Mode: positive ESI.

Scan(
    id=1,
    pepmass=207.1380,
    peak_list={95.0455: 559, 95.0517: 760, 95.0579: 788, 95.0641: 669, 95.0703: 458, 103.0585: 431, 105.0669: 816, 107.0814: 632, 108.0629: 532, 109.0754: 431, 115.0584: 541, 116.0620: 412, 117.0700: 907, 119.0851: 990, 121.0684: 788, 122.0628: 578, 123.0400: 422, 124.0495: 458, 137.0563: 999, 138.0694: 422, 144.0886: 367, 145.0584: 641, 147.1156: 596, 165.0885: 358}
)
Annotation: Tentative composition C13H19O2+. This spectrum alone may not be enough to confirm it. Some main peaks are unassigned, so the spectrum may be mixed. Observed at 4.3 min.

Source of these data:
Source given for the study: Fungi
MS platform: micrOTOF
Preparation in this study: Crude extracts of fungal pure cultures analysed by UPLC-HR-ESI-MS/MS on a micrOTOF instrument.
Sample: method: UPLC-HR-ESI-MS/MS micrOTOF; setting: root endosphere of plants, Europe; material: crude extract of pure culture
Data set: Metabolomics-based chemotaxonomy of root endophytic fungi - UPLC-HR-ESI-MS/MS dataset
Keywords: Endophytes, Fungi
